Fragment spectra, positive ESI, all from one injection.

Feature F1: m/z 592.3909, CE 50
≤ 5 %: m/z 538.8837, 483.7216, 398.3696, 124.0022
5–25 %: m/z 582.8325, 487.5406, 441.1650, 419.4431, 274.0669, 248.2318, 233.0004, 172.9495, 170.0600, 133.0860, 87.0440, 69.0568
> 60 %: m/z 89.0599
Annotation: Fragments with one fitting formula: 133.0860 C6H13O3+, 89.0599 C4H9O2+, 87.0440 C4H7O2+.

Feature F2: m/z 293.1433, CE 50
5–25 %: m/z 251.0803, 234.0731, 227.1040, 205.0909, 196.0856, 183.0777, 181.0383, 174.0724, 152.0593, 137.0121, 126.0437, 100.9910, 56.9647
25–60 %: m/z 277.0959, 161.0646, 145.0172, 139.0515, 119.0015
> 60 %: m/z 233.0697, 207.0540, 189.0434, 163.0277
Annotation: Probably not a sample metabolite as such: calcium adduct ion, CaC15H25O3+.

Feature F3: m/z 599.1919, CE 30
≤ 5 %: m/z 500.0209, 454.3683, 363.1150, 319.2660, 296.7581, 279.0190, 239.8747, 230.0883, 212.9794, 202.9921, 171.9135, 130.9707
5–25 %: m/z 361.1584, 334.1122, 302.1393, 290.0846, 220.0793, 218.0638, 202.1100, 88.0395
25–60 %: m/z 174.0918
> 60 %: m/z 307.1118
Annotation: Fragments with one fitting formula: 88.0395 C3H6NO2+. Ranked ion formulas (unconfirmed): C20H36N2NaO17+ (score 0.21, explains 81%).

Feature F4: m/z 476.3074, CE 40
≤ 5 %: m/z 384.7245, 227.1408
5–25 %: m/z 367.2548, 292.2706, 284.2190, 264.0407, 201.1258, 178.2278, 120.0809
25–60 %: m/z 133.0862 [C6H13O3+ (piece *CCOCCOCCO)]
> 60 %: m/z 89.0600 [C4H9O2+ (piece *CCOCCO)]
Annotation: [M+NH4]+ of C20H42O11, probably decaethylene glycol, OCCOCCOCCOCCOCCOCCOCCOCCOCCOCCO. Likely class: Organooxygen compounds.
Structure candidates for C20H42O11 [M+NH4]+, most likely first: decaethylene glycol, OCCOCCOCCOCCOCCOCCOCCOCCOCCOCCO (82%); not listed (18%)

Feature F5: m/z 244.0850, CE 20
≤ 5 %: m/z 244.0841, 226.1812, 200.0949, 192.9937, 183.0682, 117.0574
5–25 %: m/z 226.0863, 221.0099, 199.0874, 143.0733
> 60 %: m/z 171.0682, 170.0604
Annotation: Ranked ion formulas (unconfirmed): C10H15ClN3O2+ (score 0.38, explains 63%).

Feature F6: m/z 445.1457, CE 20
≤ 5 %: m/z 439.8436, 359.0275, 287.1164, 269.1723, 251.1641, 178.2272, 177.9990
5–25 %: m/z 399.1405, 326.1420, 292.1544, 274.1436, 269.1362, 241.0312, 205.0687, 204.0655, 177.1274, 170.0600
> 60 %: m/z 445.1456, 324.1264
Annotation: Best ion formula, uncertain: C21H26NaO9+. This ion alone may not settle the call.

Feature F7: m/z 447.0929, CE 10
≤ 5 %: m/z 429.1868, 401.1120, 271.1542
25–60 %: m/z 271.0604 [C15H11O5+]
> 60 %: m/z 447.0927 [C21H19O11+ precursor]
Annotation: Likely formula C21H18O11 ([M+H]+, ion C21H19O11+).
Structure candidates for C21H18O11 [M+H]+, most likely first: O=C(O)C1OC(Oc2cc(O)c3c(=O)c(-c4ccc(O)cc4)coc3c2)C(O)C(O)C1O (5%); baicalin, O=C(O)C1OC(Oc2cc3oc(-c4ccccc4)cc(=O)c3c(O)c2O)C(O)C(O)C1O (5%); O=C(O)C1OC(Oc2ccc(-c3coc4cc(O)cc(O)c4c3=O)cc2)C(O)C(O)C1O (4%); apigenin-7-O-glucuronide, O=C(O)C1OC(Oc2cc(O)c3c(=O)cc(-c4ccc(O)cc4)oc3c2)C(O)C(O)C1O (3%); not listed (83%)

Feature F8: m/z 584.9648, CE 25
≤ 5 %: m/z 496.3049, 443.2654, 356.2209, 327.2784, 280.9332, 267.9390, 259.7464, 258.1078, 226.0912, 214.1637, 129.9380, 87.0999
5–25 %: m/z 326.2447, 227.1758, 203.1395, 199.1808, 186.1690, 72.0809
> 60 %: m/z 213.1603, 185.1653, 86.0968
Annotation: Fragments with one fitting formula: 86.0968 C5H12N+, 72.0809 C4H10N+.

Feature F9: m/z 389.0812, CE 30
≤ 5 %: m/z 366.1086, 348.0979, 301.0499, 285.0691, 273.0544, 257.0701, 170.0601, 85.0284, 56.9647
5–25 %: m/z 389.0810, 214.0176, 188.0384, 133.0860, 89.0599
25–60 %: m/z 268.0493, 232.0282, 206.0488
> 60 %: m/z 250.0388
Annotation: Fragments with one fitting formula: 133.0860 C6H13O3+, 89.0599 C4H9O2+.

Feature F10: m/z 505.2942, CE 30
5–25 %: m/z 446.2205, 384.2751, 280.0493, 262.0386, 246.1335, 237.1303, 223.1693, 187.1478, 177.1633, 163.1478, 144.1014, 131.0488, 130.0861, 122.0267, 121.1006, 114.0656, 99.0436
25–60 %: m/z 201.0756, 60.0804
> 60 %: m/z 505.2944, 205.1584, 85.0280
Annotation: Losses from the precursor: C3H9N to 446.2205. Fragments with one fitting formula: 130.0861 C6H12NO2+, 60.0804 C3H10N+.

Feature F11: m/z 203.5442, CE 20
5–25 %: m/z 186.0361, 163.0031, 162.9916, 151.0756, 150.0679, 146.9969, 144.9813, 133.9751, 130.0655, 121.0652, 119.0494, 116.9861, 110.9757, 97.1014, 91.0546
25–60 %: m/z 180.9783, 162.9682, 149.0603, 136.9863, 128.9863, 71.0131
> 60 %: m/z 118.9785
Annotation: No annotation.

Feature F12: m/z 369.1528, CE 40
5–25 %: m/z 269.0117, 214.0949, 193.0499 [C10H9O4+], 161.0598 [C10H9O2+], 147.1170 [C11H15+], 147.0442 [C9H7O2+], 135.1171 [C10H15+], 133.1015 [C10H13+], 119.0857 [C9H11+], 114.0664, 107.0857 [C8H11+], 105.0702 [C8H9+], 102.0915, 95.0856 [C7H11+], 93.0700 [C7H9+], 91.0542 [C7H7+], 84.0808, 81.0701 [C6H9+], 67.0545 [C5H7+]
25–60 %: m/z 369.1531 [C16H26NaO8+ precursor], 189.0551 [C11H9O3+]
> 60 %: m/z 193.1203 [C10H18NaO2+]
Annotation: Best ion formula, uncertain: C16H26NaO8+.

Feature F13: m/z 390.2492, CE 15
≤ 5 %: m/z 373.2332, 372.2384 [C19H34NO6+ (loss of H2O)], 229.1435 [C12H21O4+], 193.1223 [C12H17O2+]
> 60 %: m/z 390.2489 [C19H36NO7+ precursor]
Annotation: Likely formula C19H35NO7 ([M+H]+, ion C19H36NO7+).

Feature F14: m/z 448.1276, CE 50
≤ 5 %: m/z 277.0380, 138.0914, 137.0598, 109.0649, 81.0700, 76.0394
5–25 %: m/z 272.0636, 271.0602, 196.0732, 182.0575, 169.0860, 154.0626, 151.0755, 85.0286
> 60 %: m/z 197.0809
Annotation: Fragments with one fitting formula: 151.0755 C9H11O2+, 85.0286 C4H5O2+. Ranked ion formulas (unconfirmed): C18H26NO10S+ (score 0.49, explains 92%).

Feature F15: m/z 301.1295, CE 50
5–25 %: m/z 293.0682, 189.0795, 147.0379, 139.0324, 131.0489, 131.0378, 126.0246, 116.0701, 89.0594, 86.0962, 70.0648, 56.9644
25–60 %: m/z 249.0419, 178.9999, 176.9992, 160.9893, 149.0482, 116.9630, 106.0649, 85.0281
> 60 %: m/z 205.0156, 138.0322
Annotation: Probably not a sample metabolite as such: iron adduct ion, FeC9H26N4O2Na+. A better scan would help confirm this.

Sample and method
Source given for the study: Homo sapiens
Project: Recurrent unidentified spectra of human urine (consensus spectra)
